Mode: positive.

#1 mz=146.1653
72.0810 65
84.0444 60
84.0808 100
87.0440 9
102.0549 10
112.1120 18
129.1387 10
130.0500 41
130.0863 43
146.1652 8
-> Composition C7H20N3+; not identified further. Some main peaks are unassigned, so the spectrum may be mixed. RT 20 s.

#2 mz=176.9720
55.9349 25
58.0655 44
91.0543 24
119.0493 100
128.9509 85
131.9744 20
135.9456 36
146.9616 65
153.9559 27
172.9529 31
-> Likely inorganic or metal-containing ion. RT 7 s.

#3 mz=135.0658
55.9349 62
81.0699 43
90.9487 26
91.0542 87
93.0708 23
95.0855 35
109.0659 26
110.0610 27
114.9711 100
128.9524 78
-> Ion formula probably C6H7N4+. A better scan would help confirm this. Some main peaks are unassigned, so the spectrum may be mixed. RT 8 s.

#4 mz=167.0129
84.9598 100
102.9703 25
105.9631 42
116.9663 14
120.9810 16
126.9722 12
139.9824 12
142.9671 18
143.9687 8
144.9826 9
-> Likely inorganic or metal-containing ion. RT 6 s.

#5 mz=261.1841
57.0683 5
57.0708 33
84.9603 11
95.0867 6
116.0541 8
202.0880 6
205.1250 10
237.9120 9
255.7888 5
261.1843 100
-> Ion formula probably C17H25O2+. This spectrum alone may not be enough to confirm it. RT 12 s.

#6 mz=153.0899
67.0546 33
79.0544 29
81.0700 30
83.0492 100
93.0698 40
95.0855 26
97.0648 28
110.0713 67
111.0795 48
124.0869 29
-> Ion formula probably C9H13O2+. A better scan would help confirm this. RT 3 s.
Peak formulas, by exact mass: 67.0546: C5H7+ loss of C4H6O2 | 79.0544: C6H7+ loss of C3H6O2 | 81.0700: C6H9+ loss of C3H4O2 | 83.0492: C5H7O+ loss of C4H6O | 93.0698: C7H9+ loss of C2H4O2 | 95.0855: C7H11+ loss of C2H2O2 | 97.0648: C6H9O+ loss of C3H4O | 111.0795: C7H11O+ loss of C2H2O

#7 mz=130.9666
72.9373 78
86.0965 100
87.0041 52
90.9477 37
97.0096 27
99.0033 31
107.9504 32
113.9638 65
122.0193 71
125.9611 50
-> Reads as iron adduct ion (FeC2H5NO2+). RT 12 s.

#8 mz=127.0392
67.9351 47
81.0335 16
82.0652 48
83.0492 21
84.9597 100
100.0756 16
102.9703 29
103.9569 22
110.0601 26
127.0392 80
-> Composition C6H7O3+; not identified further. A better scan would help confirm this. Some main peaks are unassigned, so the spectrum may be mixed. RT 4 s.

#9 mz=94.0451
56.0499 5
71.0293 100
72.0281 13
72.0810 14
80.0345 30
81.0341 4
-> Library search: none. No confident formula. RT 18 s.

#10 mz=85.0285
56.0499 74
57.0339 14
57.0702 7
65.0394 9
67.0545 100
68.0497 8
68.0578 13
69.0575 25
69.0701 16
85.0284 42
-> Ion formula probably C4H5O2+. A better scan would help confirm this. RT 17 s.

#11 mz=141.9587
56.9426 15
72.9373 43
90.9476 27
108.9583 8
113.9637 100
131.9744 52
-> Likely inorganic or metal-containing ion. RT 5 s.

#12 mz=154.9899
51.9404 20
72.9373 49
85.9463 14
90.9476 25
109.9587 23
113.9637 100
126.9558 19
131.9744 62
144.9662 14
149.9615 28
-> Likely inorganic or metal-containing ion. RT 8 s.

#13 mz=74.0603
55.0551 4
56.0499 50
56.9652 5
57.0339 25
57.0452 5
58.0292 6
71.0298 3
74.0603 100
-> Ion C3H8NO+, likely [M+H]+ of C3H7NO; structure open. RT 7 s.
Peak formulas, by exact mass: 56.0499: C3H6N+ loss of H2O | 57.0339: C3H5O+ loss of NH3 | 58.0292: C2H4NO+ loss of CH4 | 74.0603: precursor
Structure candidates for C3H7NO [M+H]+, most likely first: 0.42 Aminoacetone, CC(=O)CN | 0.06 Acetone oxime, CC(C)=NO | 0.03 N-Methylacetamide, CNC(C)=O | 0.03 3-Aminopropanal, NCCC=O | 0.46 something else

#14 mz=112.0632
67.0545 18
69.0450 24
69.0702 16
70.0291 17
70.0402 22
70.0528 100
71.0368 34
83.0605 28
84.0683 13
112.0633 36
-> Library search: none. No confident formula. Precursor loses CO to 84.0683, C2H2O to 70.0528. By mass alone: 83.0605 C4H7N2+, 70.0291 C3H4NO+, 69.0450 C3H5N2+, 67.0545 C5H7+. RT 3 s.

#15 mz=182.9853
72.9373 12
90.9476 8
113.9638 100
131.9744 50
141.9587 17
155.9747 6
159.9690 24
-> Likely inorganic or metal-containing ion. RT 5 s.

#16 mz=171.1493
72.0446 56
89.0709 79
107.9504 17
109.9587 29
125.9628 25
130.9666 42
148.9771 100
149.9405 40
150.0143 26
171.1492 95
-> Composition C9H19N2O+; not identified further. Some main peaks are unassigned, so the spectrum may be mixed. RT 14 s.

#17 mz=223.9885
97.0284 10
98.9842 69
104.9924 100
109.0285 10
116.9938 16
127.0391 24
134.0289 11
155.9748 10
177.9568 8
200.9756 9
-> Likely inorganic or metal-containing ion. A better scan would help confirm this. RT 16 s.

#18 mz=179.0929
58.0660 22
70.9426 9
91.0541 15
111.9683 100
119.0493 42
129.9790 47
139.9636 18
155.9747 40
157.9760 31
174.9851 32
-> Ion formula probably C8H11N4O+. A better scan would help confirm this. Some main peaks are unassigned, so the spectrum may be mixed. RT 4 s.

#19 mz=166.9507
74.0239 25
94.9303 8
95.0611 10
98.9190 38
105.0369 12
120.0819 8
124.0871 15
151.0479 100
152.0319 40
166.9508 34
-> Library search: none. No confident formula. RT 21 s.

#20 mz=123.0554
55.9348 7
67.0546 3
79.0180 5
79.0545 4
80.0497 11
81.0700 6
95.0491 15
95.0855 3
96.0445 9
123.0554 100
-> Ion C6H7N2O+, likely [M+H]+ of C6H6N2O; structure open. RT 7 s.

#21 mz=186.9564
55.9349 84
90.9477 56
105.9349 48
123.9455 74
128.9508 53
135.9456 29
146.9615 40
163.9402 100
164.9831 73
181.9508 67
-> Likely inorganic or metal-containing ion. RT 5 s.

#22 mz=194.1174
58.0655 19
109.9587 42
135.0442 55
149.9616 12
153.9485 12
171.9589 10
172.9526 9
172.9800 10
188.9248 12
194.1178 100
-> Ion formula probably C11H16NO2+. RT 6 s.

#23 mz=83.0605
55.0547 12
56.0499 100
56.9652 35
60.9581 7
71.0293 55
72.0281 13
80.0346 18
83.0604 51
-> Composition C4H7N2+; not identified further. A better scan would help confirm this. RT 13 s.

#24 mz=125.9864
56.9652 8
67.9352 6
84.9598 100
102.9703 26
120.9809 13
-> Reads as calcium adduct ion (CaC3H4NO2+). RT 6 s.

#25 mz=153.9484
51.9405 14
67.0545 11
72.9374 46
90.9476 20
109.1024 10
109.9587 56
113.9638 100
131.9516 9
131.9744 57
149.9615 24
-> Likely inorganic or metal-containing ion. RT 13 s.

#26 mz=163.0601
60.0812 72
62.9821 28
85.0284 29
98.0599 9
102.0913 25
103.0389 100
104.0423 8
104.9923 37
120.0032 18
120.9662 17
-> Composition C6H11O5+; not identified further. RT 17 s.

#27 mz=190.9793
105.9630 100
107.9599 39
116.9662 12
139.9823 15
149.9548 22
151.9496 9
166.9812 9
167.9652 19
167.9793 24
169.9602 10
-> Likely inorganic or metal-containing ion. RT 7 s.

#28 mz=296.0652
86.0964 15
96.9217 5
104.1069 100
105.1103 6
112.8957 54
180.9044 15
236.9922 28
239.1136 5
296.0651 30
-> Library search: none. No confident formula. Precursor loses C3H9N to 236.9922. By mass alone: 104.1069 C5H14NO+, 86.0964 C5H12N+. RT 21 s.

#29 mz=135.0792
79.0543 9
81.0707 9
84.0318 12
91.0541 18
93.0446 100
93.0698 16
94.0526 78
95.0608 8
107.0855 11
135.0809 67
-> Ion formula probably C9H11O+. A better scan would help confirm this. RT 3 s.

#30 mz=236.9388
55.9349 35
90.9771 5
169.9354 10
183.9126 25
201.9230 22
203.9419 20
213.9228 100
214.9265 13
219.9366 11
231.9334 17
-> Likely inorganic or metal-containing ion. RT 9 s.

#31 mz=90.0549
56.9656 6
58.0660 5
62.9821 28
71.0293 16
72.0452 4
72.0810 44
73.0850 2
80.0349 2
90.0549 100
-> Composition C3H8NO2+; not identified further. RT 19 s.

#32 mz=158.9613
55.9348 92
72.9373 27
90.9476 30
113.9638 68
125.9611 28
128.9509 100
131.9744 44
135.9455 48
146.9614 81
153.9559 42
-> Likely inorganic or metal-containing ion. RT 5 s.

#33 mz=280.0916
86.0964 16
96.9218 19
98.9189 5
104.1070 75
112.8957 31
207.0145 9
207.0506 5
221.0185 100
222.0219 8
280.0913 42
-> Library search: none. No confident formula. Precursor loses C3H9N to 221.0185. By mass alone: 86.0964 C5H12N+. RT 21 s.

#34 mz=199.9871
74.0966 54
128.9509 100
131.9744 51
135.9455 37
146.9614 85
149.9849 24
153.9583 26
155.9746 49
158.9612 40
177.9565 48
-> Likely inorganic or metal-containing ion. RT 8 s.

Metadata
Organism or sample type: Mus musculus
MS platform: Q-Exactive
Preparation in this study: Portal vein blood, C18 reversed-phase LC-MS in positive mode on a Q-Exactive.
Genotype: LDLR knockout
Material: portal vein blood
Method: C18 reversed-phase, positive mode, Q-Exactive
Latitude and longitude as deposited: 32.84 N, 117.26 W
Medium: high-fat diet
Treatment: intermittent hypoxia (IHH)
Time: 4 weeks
Data set: Mouse Blood Metabolites
Repository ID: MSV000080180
